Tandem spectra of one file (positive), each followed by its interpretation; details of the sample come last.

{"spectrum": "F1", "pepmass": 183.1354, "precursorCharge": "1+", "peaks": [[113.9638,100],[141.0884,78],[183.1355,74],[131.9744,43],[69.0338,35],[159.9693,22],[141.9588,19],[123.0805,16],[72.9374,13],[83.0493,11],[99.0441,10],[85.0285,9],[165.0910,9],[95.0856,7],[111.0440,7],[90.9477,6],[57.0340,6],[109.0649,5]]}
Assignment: Precursor loses C3H6 to 141.0884. RT = 93 s

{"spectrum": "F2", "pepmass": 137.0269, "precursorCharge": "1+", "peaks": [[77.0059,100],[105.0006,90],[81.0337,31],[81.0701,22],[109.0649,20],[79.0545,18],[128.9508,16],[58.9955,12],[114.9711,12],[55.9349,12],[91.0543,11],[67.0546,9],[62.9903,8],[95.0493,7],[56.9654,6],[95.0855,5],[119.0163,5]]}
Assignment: Likely formula C4H8O3S ([M+H]+, ion C4H9O3S+). Estimated probability 0.84. RT = 69 s.
Assigned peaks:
m/z 119.0163 C4H7O2S+ loss of H2O
m/z 105.0006 C3H5O2S+ loss of CH4O
m/z 77.0059 C2H5OS+ loss of C2H4O2
m/z 62.9903 CH3OS+ loss of C3H6O2
m/z 58.9955 C2H3S+ loss of C2H6O3

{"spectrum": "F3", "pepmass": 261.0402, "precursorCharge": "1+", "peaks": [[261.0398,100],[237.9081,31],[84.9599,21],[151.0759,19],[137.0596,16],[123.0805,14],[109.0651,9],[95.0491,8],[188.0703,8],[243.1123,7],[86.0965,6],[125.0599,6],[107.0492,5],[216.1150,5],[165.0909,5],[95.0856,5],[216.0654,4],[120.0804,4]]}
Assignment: Unknown. RT = 88 s

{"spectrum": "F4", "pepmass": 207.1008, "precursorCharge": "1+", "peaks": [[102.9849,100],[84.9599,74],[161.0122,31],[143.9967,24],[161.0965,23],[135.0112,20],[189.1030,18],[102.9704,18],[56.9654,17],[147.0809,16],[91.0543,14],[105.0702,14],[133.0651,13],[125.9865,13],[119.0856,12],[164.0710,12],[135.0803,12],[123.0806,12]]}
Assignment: The ion is C12H15O3+. A better scan would help confirm this. Much of the strong signal is not assigned to this ion. RT = 98 s

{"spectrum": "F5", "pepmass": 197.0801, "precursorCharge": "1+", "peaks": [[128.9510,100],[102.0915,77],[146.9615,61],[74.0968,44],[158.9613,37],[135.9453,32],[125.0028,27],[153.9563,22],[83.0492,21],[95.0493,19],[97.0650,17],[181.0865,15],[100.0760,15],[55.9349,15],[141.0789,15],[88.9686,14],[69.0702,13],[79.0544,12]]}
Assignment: Best ion formula, uncertain: C10H13O4+. A better scan would help confirm this. Much of the strong signal is not assigned to this ion. RT = 81 s

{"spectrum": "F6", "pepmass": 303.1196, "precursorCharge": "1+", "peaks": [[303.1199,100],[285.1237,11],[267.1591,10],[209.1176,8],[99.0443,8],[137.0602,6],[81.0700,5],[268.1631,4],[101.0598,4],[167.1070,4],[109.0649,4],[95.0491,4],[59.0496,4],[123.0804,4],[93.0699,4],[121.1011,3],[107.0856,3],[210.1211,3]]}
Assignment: By mass alone: 107.0856 C8H11+, 93.0699 C7H9+, 81.0700 C6H9+, 59.0496 C3H7O+. RT = 137 s

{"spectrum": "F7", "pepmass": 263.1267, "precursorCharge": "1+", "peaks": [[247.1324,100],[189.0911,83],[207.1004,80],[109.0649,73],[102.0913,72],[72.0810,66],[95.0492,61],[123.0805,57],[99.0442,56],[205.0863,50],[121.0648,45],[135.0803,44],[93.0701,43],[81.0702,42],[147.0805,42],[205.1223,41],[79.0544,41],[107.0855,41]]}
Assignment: Best ion formula, uncertain: C13H20NaO4+. This spectrum alone may not be enough to confirm it. Estimated probability 0.74. RT = 121 s.
Assigned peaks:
m/z 207.1004 C10H16NaO3+ loss of C3H4O
m/z 205.1223 C13H17O2+ loss of H3NaO2
m/z 189.0911 C12H13O2+ loss of CH7NaO2
m/z 147.0805 C10H11O+
m/z 135.0803 C9H11O+
m/z 123.0805 C8H11O+
m/z 121.0648 C8H9O+
m/z 109.0649 C7H9O+
m/z 107.0855 C8H11+
m/z 99.0442 C5H7O2+
m/z 95.0492 C6H7O+
m/z 93.0701 C7H9+
m/z 81.0702 C6H9+
m/z 79.0544 C6H7+

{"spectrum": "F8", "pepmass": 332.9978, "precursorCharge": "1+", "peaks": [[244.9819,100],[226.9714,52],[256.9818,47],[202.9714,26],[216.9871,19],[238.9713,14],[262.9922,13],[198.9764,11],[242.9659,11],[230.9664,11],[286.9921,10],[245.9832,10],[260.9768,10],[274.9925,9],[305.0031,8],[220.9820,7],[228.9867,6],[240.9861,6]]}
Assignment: Likely inorganic or metal-containing ion. Estimated probability 0.80. RT = 19 s

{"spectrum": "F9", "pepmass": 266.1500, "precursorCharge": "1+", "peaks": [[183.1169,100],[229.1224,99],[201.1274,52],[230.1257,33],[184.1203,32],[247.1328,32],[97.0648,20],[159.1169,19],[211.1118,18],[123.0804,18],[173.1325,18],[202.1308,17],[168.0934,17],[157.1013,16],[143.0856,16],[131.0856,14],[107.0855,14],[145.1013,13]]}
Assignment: By mass alone: 173.1325 C13H17+, 159.1169 C12H15+, 157.1013 C12H13+, 145.1013 C11H13+, 143.0856 C11H11+, 131.0856 C10H11+, 107.0855 C8H11+. RT = 154 s

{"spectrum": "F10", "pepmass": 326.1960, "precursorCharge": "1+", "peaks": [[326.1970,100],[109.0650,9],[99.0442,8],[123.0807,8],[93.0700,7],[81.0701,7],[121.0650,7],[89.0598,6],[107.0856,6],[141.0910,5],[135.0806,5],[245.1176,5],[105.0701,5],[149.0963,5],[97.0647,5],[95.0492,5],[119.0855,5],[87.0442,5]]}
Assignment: Likely formula C17H24O5 ([M+NH4]+, ion C17H28NO5+). Estimated probability 0.79. RT = 136 s.
Assigned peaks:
m/z 326.1970 precursor
m/z 245.1176 C15H17O3+ loss of C2H11NO2
m/z 149.0963 C10H13O+
m/z 141.0910 C8H13O2+
m/z 135.0806 C9H11O+
m/z 123.0807 C8H11O+
m/z 121.0650 C8H9O+
m/z 119.0855 C9H11+
m/z 109.0650 C7H9O+
m/z 107.0856 C8H11+
m/z 105.0701 C8H9+
m/z 99.0442 C5H7O2+
m/z 97.0647 C6H9O+
m/z 95.0492 C6H7O+
m/z 93.0700 C7H9+
m/z 87.0442 C4H7O2+
m/z 81.0701 C6H9+

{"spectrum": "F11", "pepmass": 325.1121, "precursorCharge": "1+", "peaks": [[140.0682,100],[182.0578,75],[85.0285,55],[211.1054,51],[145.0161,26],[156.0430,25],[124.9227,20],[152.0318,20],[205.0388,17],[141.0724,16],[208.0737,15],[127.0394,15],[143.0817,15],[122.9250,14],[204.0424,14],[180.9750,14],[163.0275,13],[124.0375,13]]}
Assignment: Best ion formula, uncertain: C12H21O10+. Much of the strong signal is not assigned to this ion. RT = 16 s

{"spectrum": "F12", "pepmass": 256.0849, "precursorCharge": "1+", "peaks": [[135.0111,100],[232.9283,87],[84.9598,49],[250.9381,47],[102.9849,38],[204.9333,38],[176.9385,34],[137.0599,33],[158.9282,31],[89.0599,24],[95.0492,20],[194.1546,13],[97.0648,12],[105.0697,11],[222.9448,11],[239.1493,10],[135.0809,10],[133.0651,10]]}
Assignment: By mass alone: 135.0809 C9H11O+, 105.0697 C8H9+, 89.0599 C4H9O2+. Possible markers: 89.0599 (polyethylene glycol unit). RT = 99 s

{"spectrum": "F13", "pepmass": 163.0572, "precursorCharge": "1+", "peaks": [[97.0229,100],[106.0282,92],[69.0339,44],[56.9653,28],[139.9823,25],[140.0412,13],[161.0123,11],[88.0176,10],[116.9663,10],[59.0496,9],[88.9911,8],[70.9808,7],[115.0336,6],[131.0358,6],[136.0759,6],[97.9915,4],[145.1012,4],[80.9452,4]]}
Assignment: Not annotated. RT = 124 s

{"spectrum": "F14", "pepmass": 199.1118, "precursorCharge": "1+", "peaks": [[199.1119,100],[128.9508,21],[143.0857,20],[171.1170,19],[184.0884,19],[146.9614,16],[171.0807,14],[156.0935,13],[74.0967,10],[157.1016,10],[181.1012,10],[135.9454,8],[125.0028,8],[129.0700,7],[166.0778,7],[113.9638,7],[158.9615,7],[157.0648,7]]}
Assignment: The ion is C14H15O+. Estimated probability 1.00. RT = 153 s.
Assigned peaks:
m/z 199.1119 precursor
m/z 184.0884 C13H12O+•
m/z 181.1012 C14H13+ loss of H2O
m/z 171.1170 C13H15+ loss of CO
m/z 171.0807 C12H11O+ loss of C2H4
m/z 166.0778 C13H10+•
m/z 157.1016 C12H13+ loss of C2H2O
m/z 157.0648 C11H9O+ loss of C3H6
m/z 156.0935 C12H12+•
m/z 143.0857 C11H11+ loss of C3H4O
m/z 129.0700 C10H9+ loss of C4H6O

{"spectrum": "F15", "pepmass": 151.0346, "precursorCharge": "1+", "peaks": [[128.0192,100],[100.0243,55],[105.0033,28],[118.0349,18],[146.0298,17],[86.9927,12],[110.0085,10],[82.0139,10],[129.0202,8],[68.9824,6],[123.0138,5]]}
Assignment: Probably not a sample metabolite as such: magnesium adduct ion, MgC5H7N2O2+. Estimated probability 0.79. RT = 15 s

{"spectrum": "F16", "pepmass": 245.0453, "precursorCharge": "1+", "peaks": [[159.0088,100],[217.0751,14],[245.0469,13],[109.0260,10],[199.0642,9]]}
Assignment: Likely formula C8H14O5S ([M+Na]+, ion C8H14NaO5S+). Estimated probability 0.78. RT = 53 s.
Assigned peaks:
m/z 245.0469 precursor
m/z 159.0088 C4H8NaO3S+ loss of C4H6O2
m/z 109.0260 C4H6NaO2+

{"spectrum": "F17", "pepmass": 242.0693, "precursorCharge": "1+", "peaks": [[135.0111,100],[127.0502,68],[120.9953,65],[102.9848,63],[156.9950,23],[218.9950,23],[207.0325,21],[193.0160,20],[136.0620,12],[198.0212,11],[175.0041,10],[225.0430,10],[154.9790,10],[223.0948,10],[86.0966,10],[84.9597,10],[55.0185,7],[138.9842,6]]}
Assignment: Best ion formula, uncertain: C7H16NO6S+. Estimated probability 0.65. RT = 43 s.
Assigned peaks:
m/z 225.0430 C7H13O6S+ loss of NH3
m/z 207.0325 C7H11O5S+ loss of H2O + NH3
m/z 193.0160 C6H9O5S+ loss of CH7NO
m/z 156.9950 C6H5O3S+ loss of CH11NO3
m/z 135.0111 C4H7O3S+
m/z 120.9953 C3H5O3S+
m/z 102.9848 C3H3O2S+
m/z 86.0966 C5H12N+
m/z 55.0185 C3H3O+

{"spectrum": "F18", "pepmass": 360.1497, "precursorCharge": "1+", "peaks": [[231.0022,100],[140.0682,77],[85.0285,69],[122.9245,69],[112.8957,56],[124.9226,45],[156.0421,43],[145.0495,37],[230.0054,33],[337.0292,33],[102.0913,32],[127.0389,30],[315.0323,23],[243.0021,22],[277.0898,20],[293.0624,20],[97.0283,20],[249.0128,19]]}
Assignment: Best ion formula, uncertain: C12H26NO11+. Much of the strong signal is not assigned to this ion. RT = 16 s

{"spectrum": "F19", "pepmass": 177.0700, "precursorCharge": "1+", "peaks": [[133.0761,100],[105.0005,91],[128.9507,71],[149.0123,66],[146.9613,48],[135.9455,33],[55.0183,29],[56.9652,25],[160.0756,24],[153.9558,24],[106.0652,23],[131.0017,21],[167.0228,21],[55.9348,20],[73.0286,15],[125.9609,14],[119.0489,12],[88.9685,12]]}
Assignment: By mass alone: 73.0286 C3H5O2+, 55.0183 C3H3O+. RT = 31 s

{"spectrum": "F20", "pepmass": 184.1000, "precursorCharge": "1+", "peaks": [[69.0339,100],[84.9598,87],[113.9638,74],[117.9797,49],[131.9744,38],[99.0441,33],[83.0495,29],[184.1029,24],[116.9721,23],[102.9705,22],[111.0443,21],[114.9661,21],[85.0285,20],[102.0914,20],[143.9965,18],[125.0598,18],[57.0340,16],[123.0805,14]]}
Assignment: Not annotated. RT = 54 s

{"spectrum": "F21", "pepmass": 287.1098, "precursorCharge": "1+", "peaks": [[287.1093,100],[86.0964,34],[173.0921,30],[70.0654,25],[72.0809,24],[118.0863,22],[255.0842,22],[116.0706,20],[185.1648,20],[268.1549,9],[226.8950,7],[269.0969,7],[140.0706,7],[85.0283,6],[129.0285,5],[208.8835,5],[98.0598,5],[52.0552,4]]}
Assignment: Precursor loses CH4O to 255.0842. By mass alone: 118.0863 C5H12NO2+, 116.0706 C5H10NO2+, 86.0964 C5H12N+, 85.0283 C4H5O2+, 72.0809 C4H10N+, 70.0654 C4H8N+. Possible markers: 86.0964 (leucine or isoleucine immonium), 70.0654 (proline immonium). RT = 39 s

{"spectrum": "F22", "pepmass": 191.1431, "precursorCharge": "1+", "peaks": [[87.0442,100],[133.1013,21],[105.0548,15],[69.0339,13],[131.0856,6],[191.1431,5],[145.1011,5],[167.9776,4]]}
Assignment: Best ion formula, uncertain: C13H19O+. Much of the strong signal is not assigned to this ion. RT = 135 s

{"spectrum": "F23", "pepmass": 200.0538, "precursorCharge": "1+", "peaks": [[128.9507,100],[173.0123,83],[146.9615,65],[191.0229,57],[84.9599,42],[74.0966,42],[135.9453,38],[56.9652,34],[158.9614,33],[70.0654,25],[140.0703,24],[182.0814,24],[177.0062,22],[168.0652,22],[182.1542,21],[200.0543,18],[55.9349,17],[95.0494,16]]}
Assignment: The ion is C7H7N5NaO+. Another ion of the same compound would help confirm this. Much of the strong signal is not assigned to this ion. RT = 28 s

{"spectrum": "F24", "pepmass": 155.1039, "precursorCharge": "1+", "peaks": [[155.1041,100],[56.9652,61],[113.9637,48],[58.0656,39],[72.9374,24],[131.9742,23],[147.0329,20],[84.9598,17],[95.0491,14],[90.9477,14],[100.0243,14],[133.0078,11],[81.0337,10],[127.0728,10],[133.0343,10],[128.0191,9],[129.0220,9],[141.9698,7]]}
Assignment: Precursor loses C2H4 to 127.0728. RT = 25 s

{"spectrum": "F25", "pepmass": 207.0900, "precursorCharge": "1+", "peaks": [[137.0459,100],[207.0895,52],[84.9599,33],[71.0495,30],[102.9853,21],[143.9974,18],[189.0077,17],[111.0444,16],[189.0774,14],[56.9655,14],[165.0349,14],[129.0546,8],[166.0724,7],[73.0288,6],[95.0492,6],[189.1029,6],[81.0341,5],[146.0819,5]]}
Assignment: By mass alone: 73.0288 C3H5O2+, 71.0495 C4H7O+. RT = 36 s

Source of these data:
Source given for the study: environmental samples
MS platform: Q Exactive
Preparation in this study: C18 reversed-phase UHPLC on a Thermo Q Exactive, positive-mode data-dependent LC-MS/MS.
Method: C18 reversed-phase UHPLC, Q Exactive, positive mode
Study: EMP 500 Metabolomics
Repository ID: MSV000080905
